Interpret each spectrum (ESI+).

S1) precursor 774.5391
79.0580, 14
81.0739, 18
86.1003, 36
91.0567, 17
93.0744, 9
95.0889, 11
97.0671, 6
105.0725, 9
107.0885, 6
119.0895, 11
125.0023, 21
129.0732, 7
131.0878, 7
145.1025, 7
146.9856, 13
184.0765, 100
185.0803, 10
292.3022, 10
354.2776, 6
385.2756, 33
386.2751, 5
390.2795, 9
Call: Composition C45H77NO7P+; not identified further. Likely class: Glycerophospholipids. A better scan would help confirm this. Eluted at 333 s.

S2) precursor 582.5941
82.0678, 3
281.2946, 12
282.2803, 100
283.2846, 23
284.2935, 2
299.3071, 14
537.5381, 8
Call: Main product ions: 537.5381 C34H69N2O2+, 299.3071 C18H39N2O+, 282.2803 C18H36NO+, 281.2946 C18H37N2+. Tentative composition C36H76N3O2+. Eluted at 396 s.
Ranked candidates for C36H72N2O2 [M+NH4]+: N-[2-(hexadecanoylamino)ethyl]octadecanamide, CCCCCCCCCCCCCCCCCC(=O)NCCNC(=O)CCCCCCCCCCCCCCC, p=43%; none of these, p=57%

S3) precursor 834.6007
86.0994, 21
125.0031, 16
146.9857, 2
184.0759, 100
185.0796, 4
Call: Likely the lipid PC 40:6 (C48H84NO8P, [M+H]+). A better scan would help confirm this. Eluted at 400 s.

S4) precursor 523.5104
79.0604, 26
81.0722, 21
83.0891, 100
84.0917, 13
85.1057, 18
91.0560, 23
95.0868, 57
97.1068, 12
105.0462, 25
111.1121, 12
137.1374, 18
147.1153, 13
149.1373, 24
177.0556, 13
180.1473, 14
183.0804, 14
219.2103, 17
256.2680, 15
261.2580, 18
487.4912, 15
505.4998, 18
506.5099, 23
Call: Precursor loses H2O to 505.4998, 2 H2O to 487.4912. Tentative composition C34H67O3+. A better scan would help confirm this. Some main peaks are unassigned, so the spectrum may be mixed. Eluted at 404 s.

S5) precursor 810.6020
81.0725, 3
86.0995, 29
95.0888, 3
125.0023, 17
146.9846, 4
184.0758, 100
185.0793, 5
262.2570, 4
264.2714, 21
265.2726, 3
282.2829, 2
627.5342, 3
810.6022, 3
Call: Ion C46H85NO8P+, likely [M+H]+ of C46H84NO8P; structure open. Likely class: Glycerophospholipids. A better scan would help confirm this. Eluted at 425 s.

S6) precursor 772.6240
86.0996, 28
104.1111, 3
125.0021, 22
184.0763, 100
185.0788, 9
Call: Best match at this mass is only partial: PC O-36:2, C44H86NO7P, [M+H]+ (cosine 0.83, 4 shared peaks). Eluted at 425 s.

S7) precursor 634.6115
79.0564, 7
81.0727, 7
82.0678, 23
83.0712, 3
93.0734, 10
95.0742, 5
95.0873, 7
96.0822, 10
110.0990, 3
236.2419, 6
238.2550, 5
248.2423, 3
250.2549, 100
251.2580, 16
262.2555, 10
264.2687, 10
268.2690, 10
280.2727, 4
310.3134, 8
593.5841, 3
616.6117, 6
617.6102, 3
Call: Ion C41H80NO3+, likely [M+H]+ of C41H79NO3; structure open. Likely class: Sphingolipids. A better scan would help confirm this. Eluted at 474 s.

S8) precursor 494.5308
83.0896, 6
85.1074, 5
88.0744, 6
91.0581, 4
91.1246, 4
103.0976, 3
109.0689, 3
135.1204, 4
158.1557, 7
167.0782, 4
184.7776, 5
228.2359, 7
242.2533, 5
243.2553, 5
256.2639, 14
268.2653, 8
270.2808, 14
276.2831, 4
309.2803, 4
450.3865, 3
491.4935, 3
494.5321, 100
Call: Small ions: 103.0976 C3H11N4+. Candidate ion formulas, none certain: C33H68NO+ (score 0.16, explains 27%). Eluted at 481 s.

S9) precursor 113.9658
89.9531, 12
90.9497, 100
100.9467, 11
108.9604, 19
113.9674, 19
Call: Likely inorganic or metal-containing ion. Eluted at 631 s.

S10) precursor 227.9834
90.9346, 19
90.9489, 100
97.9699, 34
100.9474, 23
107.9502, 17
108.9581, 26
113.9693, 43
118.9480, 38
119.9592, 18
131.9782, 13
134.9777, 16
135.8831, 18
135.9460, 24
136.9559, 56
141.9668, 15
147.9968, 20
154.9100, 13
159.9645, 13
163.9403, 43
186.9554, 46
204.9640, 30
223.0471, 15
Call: Likely inorganic or metal-containing ion. A better scan would help confirm this. Eluted at 631 s.

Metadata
Mass spectrometer: maXis
Study design: Mice were infected with Leishmania major in the footpad, and infected and uninfected footpad tissue was collected to profile host metabolite changes in cutaneous leishmaniasis. Tissue was extracted with aqueous and organic solvents and analysed by untargeted LC-MS/MS.
Run details: run type: pooled QC
Dataset: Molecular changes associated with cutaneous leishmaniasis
